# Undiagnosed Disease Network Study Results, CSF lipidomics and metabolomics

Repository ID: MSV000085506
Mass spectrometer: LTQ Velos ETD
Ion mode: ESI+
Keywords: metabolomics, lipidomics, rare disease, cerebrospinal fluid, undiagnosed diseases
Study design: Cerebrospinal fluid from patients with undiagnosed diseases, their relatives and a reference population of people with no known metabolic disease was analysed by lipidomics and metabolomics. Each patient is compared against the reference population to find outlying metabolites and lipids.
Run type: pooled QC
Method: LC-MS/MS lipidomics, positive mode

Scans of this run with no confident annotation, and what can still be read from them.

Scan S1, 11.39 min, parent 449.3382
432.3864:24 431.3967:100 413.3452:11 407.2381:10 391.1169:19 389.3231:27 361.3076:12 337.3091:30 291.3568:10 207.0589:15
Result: Best ion formula, uncertain: C26H45N2O4+. A better scan would help confirm this.

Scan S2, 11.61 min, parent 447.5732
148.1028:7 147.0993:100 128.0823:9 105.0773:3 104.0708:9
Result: Fragments with one fitting formula: 128.0823 C5H10N3O+, 104.0708 C4H10NO2+. Formula: undetermined. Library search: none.

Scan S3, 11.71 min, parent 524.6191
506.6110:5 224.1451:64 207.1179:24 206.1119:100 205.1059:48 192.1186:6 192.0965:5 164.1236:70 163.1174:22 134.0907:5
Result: Likely inorganic or metal-containing ion. A better scan would help confirm this.

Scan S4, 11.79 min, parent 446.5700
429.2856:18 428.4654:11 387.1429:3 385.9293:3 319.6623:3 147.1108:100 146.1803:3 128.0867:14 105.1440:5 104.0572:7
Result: Likely siloxane background ion. A better scan would help confirm this.

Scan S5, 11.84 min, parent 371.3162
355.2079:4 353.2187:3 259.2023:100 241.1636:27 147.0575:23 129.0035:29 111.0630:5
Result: Ion formula C22H43O4+; adduct and structure open. A better scan would help confirm this. Much of the strong signal is not assigned to this ion.

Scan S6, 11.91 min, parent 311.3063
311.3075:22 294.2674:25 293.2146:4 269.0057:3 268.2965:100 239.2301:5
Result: Ion formula C19H39N2O+; adduct and structure open. A better scan would help confirm this. Much of the strong signal is not assigned to this ion.

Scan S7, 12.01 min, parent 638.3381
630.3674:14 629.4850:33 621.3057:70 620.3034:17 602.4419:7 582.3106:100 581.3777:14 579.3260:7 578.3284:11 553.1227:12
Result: Best ion formula, uncertain: C33H54NO7P2+. This ion alone may not settle the call.

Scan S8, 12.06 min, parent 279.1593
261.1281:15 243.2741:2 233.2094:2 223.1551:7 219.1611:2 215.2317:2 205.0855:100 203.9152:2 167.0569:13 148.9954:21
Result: Best ion formula, uncertain: C16H23O4+.
Peak formulas, by exact mass: 205.0855 C12H13O3+

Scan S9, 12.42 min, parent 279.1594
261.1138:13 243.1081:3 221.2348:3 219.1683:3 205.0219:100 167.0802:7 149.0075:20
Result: Best ion formula, uncertain: C16H23O4+. Much of the strong signal is not assigned to this ion.

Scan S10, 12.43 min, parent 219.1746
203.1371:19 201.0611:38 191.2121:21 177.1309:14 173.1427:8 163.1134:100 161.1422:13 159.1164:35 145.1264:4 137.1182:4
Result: Best ion formula, uncertain: C15H23O+. A better scan would help confirm this.

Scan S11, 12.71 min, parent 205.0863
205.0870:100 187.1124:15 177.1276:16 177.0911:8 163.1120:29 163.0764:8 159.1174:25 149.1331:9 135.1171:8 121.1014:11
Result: Best ion formula, uncertain: C12H13O3+. A better scan would help confirm this.

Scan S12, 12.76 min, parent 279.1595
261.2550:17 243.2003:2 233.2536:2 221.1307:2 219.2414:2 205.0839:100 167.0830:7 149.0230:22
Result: Best ion formula, uncertain: C16H23O4+.

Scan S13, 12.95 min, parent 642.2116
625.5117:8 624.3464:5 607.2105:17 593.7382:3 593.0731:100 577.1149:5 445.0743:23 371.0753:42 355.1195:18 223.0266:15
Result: Likely siloxane background ion. A better scan would help confirm this.

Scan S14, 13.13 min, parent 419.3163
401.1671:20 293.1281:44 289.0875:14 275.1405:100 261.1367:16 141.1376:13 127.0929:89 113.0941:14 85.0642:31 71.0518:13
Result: Best ion formula, uncertain: C26H43O4+. Much of the strong signal is not assigned to this ion.

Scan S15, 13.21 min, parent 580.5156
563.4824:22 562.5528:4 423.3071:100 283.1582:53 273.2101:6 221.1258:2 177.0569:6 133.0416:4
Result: Best ion formula, uncertain: C32H70NO7+. A better scan would help confirm this. Much of the strong signal is not assigned to this ion.

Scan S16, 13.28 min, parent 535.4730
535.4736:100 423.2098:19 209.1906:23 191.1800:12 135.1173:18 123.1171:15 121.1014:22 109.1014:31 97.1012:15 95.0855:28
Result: Best ion formula, uncertain: C34H63O4+.
Peak formulas, by exact mass: 95.0855 C7H11+; 97.1012 C7H13+; 109.1014 C8H13+; 121.1014 C9H13+; 123.1171 C9H15+; 135.1173 C10H15+; 191.1800 C14H23+; 209.1906 C14H25O+; 535.4736 C34H63O4+ precursor

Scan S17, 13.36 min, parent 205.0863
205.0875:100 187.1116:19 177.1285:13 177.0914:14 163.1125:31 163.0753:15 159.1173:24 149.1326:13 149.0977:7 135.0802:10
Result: Best ion formula, uncertain: C12H13O3+. A better scan would help confirm this.

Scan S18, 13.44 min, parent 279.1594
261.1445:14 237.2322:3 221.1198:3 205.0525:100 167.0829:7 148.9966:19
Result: Ion formula C16H23O4+; adduct and structure open. A better scan would help confirm this. Much of the strong signal is not assigned to this ion.

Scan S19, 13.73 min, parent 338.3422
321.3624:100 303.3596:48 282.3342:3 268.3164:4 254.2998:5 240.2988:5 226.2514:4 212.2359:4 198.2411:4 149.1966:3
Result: Best ion formula, uncertain: C22H44NO+. A better scan would help confirm this. Much of the strong signal is not assigned to this ion.

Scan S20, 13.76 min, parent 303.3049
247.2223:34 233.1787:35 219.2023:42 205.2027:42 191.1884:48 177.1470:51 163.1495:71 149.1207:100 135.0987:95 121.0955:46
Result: Ion formula C22H39+; adduct and structure open. A better scan would help confirm this.

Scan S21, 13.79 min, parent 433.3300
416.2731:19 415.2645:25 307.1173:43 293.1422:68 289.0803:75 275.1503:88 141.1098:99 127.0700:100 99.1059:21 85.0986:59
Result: Best ion formula, uncertain: C27H45O4+. A better scan would help confirm this. Much of the strong signal is not assigned to this ion.

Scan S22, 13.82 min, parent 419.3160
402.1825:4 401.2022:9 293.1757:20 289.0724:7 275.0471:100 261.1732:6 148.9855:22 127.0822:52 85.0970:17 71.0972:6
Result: Best ion formula, uncertain: C26H43O4+. A better scan would help confirm this. Much of the strong signal is not assigned to this ion.

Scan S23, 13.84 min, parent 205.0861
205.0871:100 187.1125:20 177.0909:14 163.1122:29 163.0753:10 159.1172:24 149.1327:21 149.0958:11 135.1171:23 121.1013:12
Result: Ion formula C12H13O3+; adduct and structure open. A better scan would help confirm this.

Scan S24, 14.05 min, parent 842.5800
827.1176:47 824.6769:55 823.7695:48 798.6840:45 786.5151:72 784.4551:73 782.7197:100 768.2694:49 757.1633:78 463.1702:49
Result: Best ion formula, uncertain: C50H76N5O6+. This ion alone may not settle the call.

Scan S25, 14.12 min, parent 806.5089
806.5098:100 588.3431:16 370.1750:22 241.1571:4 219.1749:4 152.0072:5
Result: [M+Na]+ of C48H69N3O6; a weak lead is CC(C)Cc1cc(Cn2c(=O)n(Cc3cc(CC(C)C)c(O)c(C(C)(C)C)c3)c(=O)n(Cc3cc(CC(C)C)c(O)c(C(C)(C)C)c3)c2=O)cc(C(C)(C)C)c1O or something close to it. Likely class: Benzene and substituted derivatives.
Peak formulas, by exact mass: 152.0072 C3H3N3NaO3+; 219.1749 C15H23O+; 241.1571 C15H22NaO+; 370.1750 C18H25N3NaO4+; 806.5098 C48H69N3NaO6+ precursor
Ranked candidates for C48H69N3O6 [M+Na]+: 0.30 Irganox 3114, CC(C)(C)c1cc(Cn2c(=O)n(Cc3cc(C(C)(C)C)c(O)c(C(C)(C)C)c3)c(=O)n(Cc3cc(C(C)(C)C)c(O)c(C(C)(C)C)c3)c2=O)cc(C(C)(C)C)c1O; 0.03 CC(C)Cc1cc(Cn2c(=O)n(Cc3cc(CC(C)C)c(O)c(C(C)(C)C)c3)c(=O)n(Cc3cc(CC(C)C)c(O)c(C(C)(C)C)c3)c2=O)cc(C(C)(C)C)c1O; 0.67 other

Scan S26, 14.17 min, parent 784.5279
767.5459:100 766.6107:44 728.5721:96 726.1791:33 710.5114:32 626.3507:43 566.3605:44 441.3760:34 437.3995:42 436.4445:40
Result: Best ion formula, uncertain: C48H70N3O6+. This ion alone may not settle the call.

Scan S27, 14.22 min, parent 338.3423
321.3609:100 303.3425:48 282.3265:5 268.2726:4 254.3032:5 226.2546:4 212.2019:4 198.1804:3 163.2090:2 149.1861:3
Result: Ion formula C22H44NO+; adduct and structure open. A better scan would help confirm this.

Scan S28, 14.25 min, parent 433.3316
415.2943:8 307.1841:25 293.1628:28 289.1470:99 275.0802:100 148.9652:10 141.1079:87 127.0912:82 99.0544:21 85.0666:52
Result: Ion formula C27H45O4+; adduct and structure open. A better scan would help confirm this. Much of the strong signal is not assigned to this ion.

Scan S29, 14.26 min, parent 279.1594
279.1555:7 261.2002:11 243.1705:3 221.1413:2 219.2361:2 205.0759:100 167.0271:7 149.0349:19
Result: Ion formula C16H23O4+; adduct and structure open. A better scan would help confirm this. Much of the strong signal is not assigned to this ion.

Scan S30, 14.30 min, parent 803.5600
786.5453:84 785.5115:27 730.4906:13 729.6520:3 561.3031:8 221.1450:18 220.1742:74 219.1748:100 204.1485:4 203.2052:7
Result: Best ion formula, uncertain: C48H73N4O6+. The selected precursor is its M+2 isotope peak.

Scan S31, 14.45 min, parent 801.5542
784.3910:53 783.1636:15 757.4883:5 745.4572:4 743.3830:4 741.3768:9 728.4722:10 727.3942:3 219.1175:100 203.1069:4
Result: Tentatively Irganox 3114, CC(C)(C)c1cc(Cn2c(=O)n(Cc3cc(C(C)(C)C)c(O)c(C(C)(C)C)c3)c(=O)n(Cc3cc(C(C)(C)C)c(O)c(C(C)(C)C)c3)c2=O)cc(C(C)(C)C)c1O (C48H69N3O6, [M+NH4]+). A better scan would help confirm this.
Peak formulas, by exact mass: 203.1069 C13H15O2+; 219.1175 C17H15+
Ranked candidates for C48H69N3O6 [M+NH4]+: 0.56 Irganox 3114, CC(C)(C)c1cc(Cn2c(=O)n(Cc3cc(C(C)(C)C)c(O)c(C(C)(C)C)c3)c(=O)n(Cc3cc(C(C)(C)C)c(O)c(C(C)(C)C)c3)c2=O)cc(C(C)(C)C)c1O; 0.44 other

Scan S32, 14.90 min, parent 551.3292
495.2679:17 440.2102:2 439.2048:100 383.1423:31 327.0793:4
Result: Tentatively bis(2,4-ditert-butylphenyl) phenyl phosphate, CC(C)(C)c1ccc(OP(=O)(Oc2ccccc2)Oc2ccc(C(C)(C)C)cc2C(C)(C)C)c(C(C)(C)C)c1 (C34H47O4P, [M+H]+). Likely class: Organic phosphoric acids and derivatives.
Peak formulas, by exact mass: 383.1423 C22H24O4P+; 439.2048 C26H32O4P+; 495.2679 C30H40O4P+
Ranked candidates for C34H47O4P [M+H]+: 0.55 bis(2,4-ditert-butylphenyl) phenyl phosphate, CC(C)(C)c1ccc(OP(=O)(Oc2ccccc2)Oc2ccc(C(C)(C)C)cc2C(C)(C)C)c(C(C)(C)C)c1; 0.45 other

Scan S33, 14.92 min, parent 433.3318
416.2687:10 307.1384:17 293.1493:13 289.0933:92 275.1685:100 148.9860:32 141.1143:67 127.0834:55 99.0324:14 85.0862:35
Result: Ion formula C27H45O4+; adduct and structure open. A better scan would help confirm this. Much of the strong signal is not assigned to this ion.

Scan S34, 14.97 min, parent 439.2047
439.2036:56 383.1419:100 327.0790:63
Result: C26H32O4P+; most likely C26H31O4P as [M+H]+. No structure assigned.
Peak formulas, by exact mass: 327.0790 C18H16O4P+; 383.1419 C22H24O4P+; 439.2036 C26H32O4P+ precursor
Ranked candidates for C26H31O4P [M+H]+: 0.30 bis(4-tert-butylphenyl) phenyl phosphate, CC(C)(C)c1ccc(OP(=O)(Oc2ccccc2)Oc2ccc(C(C)(C)C)cc2)cc1; 0.12 bis(2-tert-butylphenyl) phenyl phosphate, CC(C)(C)c1ccccc1OP(=O)(Oc1ccccc1)Oc1ccccc1C(C)(C)C; 0.03 (2,4-ditert-butylphenyl) diphenyl phosphate, CC(C)(C)c1ccc(OP(=O)(Oc2ccccc2)Oc2ccccc2)c(C(C)(C)C)c1; 0.55 other
